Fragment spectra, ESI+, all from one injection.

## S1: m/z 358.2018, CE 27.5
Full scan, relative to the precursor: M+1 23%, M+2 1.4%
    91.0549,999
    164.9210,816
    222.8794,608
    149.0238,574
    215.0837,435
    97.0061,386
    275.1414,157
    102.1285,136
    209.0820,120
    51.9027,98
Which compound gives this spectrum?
Ion formula probably C21H28NO4+. This spectrum alone may not be enough to confirm it. Much of the strong signal is not assigned to this ion. Retention time: 6.3 min.

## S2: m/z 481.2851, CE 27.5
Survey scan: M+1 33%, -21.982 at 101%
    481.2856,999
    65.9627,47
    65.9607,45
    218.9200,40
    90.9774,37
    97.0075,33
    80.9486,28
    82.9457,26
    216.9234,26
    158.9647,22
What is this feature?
Ion formula probably C28H43NaO3P+. This ion alone may not settle the call. Retention time: 6.3 min.

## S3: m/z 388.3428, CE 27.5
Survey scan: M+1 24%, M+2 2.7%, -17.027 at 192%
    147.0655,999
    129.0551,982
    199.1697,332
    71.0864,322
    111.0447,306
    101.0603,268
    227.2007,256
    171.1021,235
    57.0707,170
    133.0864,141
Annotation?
[M+NH4]+ of C22H42O4, probably Di(2-ethylhexyl) adipate, CCCCC(CC)COC(=O)CCCCC(=O)OCC(CC)CCCC. Class: Fatty Acyls. Retention time: 6.3 min.
Peak formulas, by exact mass: 57.0707: C4H9+ (piece *CCCC) | 71.0864: C5H11+ | 101.0603: C5H9O2+ | 111.0447: C6H7O2+ | 129.0551: C6H9O3+ | 147.0655: C6H11O4+ | 171.1021: C9H15O3+ | 199.1697: C12H23O2+ (piece *CCCC(=O)OCC(CC)CCCC) | 227.2007: C14H27O2+
Ranked candidates for C22H42O4 [M+NH4]+: Di(2-ethylhexyl) adipate, CCCCC(CC)COC(=O)CCCCC(=O)OCC(CC)CCCC: 0.90 | none of these: 0.10

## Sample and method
Species: Homo sapiens
Instrument: Thermo Q Exactive Orbitrap
Method: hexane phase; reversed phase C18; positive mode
Strain: TERT-hWA
Extract: hexane phase
Material: Adipocyte spheroids
Time: day 0
Treatment: adipogenic differentiation cocktail
Project: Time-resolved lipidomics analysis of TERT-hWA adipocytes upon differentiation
